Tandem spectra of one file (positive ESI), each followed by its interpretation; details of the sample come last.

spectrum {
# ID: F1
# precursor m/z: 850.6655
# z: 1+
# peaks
- 184.0316	408
- 526.2957	89
- 564.4073	25
- 666.6206	38
- 667.5991	45 <C45H79O3+>
- 709.6213	27
- 790.6335	729
- 791.5917	999 <C47H84O7P+ (loss of C3H9N)>
- 823.6931	21
}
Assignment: Likely the lipid PC O-42:5 (C50H92NO7P, [M+H]+). This scan alone may not settle the call. Estimated probability 0.88. RT 1418 s.

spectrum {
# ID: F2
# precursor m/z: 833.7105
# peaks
- 124.9997	26
- 184.0733	999 <C5H15NO4P+>
}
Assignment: Likely formula C47H97N2O7P ([M+H]+, ion C47H98N2O7P+). This scan alone may not settle the call. Estimated probability 0.80. RT 1409 s.

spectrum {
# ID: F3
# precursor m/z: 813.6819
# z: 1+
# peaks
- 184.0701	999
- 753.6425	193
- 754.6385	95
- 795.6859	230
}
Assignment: Ion formula probably C47H94N2O6P+. RT 1403 s.

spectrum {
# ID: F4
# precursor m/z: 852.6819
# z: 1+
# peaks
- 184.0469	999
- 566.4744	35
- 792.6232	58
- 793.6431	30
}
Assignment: The ion is C50H95NO7P+. This scan alone may not settle the call. RT 1424 s.

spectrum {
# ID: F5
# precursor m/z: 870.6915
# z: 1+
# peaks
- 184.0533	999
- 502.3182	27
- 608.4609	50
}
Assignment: Ion formula probably C50H97NO8P+. RT 1449 s.

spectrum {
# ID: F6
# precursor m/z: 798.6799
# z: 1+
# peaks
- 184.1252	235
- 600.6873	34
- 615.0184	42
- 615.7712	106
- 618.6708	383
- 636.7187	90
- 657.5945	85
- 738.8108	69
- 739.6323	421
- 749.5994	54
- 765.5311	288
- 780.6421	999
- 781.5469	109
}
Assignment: The ion is C47H92NO8+. This scan alone may not settle the call. RT 1431 s.

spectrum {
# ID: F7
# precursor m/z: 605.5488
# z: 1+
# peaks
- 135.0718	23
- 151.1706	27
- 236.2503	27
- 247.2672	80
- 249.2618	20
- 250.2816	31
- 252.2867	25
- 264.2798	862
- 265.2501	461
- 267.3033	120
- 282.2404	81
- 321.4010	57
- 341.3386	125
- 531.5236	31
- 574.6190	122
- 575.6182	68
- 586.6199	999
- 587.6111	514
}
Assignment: The ion is C39H73O4+. This scan alone may not settle the call. RT 1451 s.

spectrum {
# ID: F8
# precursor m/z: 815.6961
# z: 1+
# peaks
- 184.0154	999 <C7H7NO3P+>
- 185.0219	54
- 755.5986	26
- 756.5467	42
- 796.6324	51
- 797.7173	143
}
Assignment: Tentatively the lipid SM 42:1;O2 (C47H95N2O6P, [M+H]+). This scan alone may not settle the call. Estimated probability 0.55. RT 1406 s.

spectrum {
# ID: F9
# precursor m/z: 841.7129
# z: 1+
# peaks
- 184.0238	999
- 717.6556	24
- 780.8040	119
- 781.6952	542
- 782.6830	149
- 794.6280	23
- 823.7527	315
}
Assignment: Ion formula probably C49H98N2O6P+. This scan alone may not settle the call. RT 1449 s.

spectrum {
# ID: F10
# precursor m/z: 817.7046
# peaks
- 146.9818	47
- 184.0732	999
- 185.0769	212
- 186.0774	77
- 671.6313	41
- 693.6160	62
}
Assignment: Ion formula probably C47H96N2O6P+. What was isolated is the M+2 isotope of that ion. Estimated probability 0.66. RT 1435 s.

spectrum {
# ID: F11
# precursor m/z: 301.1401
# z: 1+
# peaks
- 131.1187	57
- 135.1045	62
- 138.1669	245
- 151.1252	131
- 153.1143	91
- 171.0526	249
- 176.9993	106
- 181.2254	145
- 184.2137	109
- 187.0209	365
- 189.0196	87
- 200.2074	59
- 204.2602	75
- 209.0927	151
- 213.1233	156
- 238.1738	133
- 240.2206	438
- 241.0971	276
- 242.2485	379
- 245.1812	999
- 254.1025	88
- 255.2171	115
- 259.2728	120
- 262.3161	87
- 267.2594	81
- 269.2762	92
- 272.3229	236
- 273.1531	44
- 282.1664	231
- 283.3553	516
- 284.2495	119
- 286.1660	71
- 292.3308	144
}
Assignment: Ion formula probably C16H22NaO4+. This scan alone may not settle the call. RT 1409 s.

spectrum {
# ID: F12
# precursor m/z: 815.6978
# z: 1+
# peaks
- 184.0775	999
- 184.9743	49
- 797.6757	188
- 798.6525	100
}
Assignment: The ion is C47H96N2O6P+. RT 1437 s.

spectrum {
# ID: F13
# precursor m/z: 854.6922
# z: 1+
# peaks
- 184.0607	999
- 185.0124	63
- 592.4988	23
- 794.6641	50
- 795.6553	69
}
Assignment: Ion formula probably C50H95NO7P+. What was isolated is the M+2 isotope of that ion. Estimated probability 0.51. RT 1428 s.

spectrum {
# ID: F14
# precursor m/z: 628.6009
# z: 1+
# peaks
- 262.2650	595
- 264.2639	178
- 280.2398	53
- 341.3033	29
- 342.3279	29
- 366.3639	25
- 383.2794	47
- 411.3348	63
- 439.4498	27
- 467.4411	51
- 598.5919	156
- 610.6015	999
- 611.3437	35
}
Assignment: The ion is C42H78NO2+. This scan alone may not settle the call. Much of the strong signal is not assigned to this ion. RT 1410 s.

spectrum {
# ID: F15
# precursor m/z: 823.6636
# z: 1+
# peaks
- 146.9819	150 <C2H5NaO4P+>
- 600.6086	27
- 618.6194	27
- 640.6010	999
- 641.6042	375
- 764.5939	434 <C43H84NNaO6P+ (loss of C3H9N)>
- 765.5965	182
- 823.6682	32 <C46H93N2NaO6P+ (precursor)>
}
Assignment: Likely formula C46H93N2O6P ([M+Na]+, ion C46H93N2NaO6P+). Class: Sphingolipids. Estimated probability 0.89. RT 1412 s.

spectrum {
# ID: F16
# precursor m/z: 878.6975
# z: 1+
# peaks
- 184.0378	999 <C4H11NO5P+>
- 592.4636	61
- 695.6922	32
- 817.6519	27
- 818.6312	260
- 819.6344	154
- 820.6563	41 <C49H91NO6P+ (loss of C3H6O)>
}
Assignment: Likely formula C52H96NO7P ([M+H]+, ion C52H97NO7P+). This scan alone may not settle the call. Estimated probability 0.75. RT 1427 s.

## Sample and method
Source: Homo sapiens
Extract: modified Folch chloroform/methanol
Material: plasma
Method: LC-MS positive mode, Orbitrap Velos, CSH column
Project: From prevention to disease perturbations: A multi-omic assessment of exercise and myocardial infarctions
